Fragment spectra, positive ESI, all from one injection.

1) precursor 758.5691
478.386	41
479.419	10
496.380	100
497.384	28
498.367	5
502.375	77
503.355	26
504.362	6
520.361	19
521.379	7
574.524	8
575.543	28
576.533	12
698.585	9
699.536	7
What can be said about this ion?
Best ion formula, uncertain: C42H81NO8P+. This scan alone may not settle the call. Retention 13.6 min.

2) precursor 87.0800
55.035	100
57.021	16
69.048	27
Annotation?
Best ion formula, uncertain: C5H11O+. This scan alone may not settle the call. Much of the strong signal is not assigned to this ion. Retention 13.6 min.

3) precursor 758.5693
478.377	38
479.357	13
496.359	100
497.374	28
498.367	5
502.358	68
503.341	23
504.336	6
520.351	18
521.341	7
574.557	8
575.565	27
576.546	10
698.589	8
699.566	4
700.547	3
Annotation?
Best ion formula, uncertain: C42H81NO8P+. This scan alone may not settle the call. Retention 13.6 min.

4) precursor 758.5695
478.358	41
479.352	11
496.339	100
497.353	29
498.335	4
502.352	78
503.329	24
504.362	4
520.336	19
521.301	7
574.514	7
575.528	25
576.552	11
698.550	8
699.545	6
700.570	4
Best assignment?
Best ion formula, uncertain: C42H81NO8P+. This scan alone may not settle the call. Retention 13.7 min.
Annotated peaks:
m/z 496.339 C24H51NO7P+
m/z 498.335 C27H49NO5P+
m/z 502.352 C23H53NO8P+
m/z 520.336 C26H51NO7P+
m/z 698.550 C40H77NO6P+ (loss of C2H4O2)

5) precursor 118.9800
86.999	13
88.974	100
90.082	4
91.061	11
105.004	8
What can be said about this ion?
Likely inorganic or metal-containing ion. This scan alone may not settle the call. Retention 13.7 min.

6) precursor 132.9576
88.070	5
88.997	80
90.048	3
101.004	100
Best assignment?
Likely inorganic or metal-containing ion. This scan alone may not settle the call. Retention 13.7 min.

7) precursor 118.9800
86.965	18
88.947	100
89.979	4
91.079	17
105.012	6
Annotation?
Likely inorganic or metal-containing ion. This scan alone may not settle the call. Retention 13.7 min.

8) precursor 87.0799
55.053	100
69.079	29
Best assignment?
C5H11O+; most likely C5H10O as [M+H]+. No structure assigned. This scan alone may not settle the call. Retention 13.7 min.
Ranked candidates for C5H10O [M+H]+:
Isovaleraldehyde, CC(C)CC=O 0.28
3-Pentanone, CCC(=O)CC 0.04
2-methylbutanal, CCC(C)C=O 0.03
something else 0.65
Annotated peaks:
m/z 55.053 C4H7+ (loss of CH4O)

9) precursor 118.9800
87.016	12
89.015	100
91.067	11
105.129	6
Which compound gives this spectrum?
Likely inorganic or metal-containing ion. This scan alone may not settle the call. Retention 13.7 min.

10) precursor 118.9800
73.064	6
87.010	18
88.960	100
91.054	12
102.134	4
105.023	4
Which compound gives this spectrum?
Likely inorganic or metal-containing ion. This scan alone may not settle the call. Retention 13.7 min.

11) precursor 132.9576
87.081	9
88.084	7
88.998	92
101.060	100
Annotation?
Likely inorganic or metal-containing ion. This scan alone may not settle the call. Retention 13.7 min.

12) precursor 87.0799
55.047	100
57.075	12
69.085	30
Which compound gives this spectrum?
Ion formula C5H11O+; adduct and structure open. This scan alone may not settle the call. Much of the strong signal is not assigned to this ion. Retention 13.8 min.

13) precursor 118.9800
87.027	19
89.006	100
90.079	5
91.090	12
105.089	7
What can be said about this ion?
Likely inorganic or metal-containing ion. This scan alone may not settle the call. Retention 13.8 min.

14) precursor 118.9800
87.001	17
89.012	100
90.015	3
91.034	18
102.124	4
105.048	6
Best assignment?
Likely inorganic or metal-containing ion. This scan alone may not settle the call. Retention 13.8 min.

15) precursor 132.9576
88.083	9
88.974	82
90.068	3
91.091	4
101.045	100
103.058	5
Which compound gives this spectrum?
Likely inorganic or metal-containing ion. This scan alone may not settle the call. Retention 13.8 min.

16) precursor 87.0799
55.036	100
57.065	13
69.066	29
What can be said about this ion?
Best ion formula, uncertain: C5H11O+. Much of the strong signal is not assigned to this ion. Retention 13.8 min.

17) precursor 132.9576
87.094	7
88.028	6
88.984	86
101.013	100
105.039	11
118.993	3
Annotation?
Likely inorganic or metal-containing ion. This scan alone may not settle the call. Retention 13.8 min.

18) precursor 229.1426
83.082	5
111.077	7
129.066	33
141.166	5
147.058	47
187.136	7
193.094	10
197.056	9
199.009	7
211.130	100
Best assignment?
Best ion formula, uncertain: C12H21O4+. This scan alone may not settle the call. Retention 13.8 min.

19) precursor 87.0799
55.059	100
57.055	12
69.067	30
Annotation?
C5H11O+; most likely C5H10O as [M+H]+. No structure assigned. Much of the strong signal is not assigned to this ion. Retention 13.8 min.

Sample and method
Sample origin: Homo sapiens
Instrument: LTQ Orbitrap Velos (Thermo Scientific)
Study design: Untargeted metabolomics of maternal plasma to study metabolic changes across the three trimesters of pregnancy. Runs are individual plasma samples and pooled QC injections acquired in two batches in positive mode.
Material: maternal plasma
Study: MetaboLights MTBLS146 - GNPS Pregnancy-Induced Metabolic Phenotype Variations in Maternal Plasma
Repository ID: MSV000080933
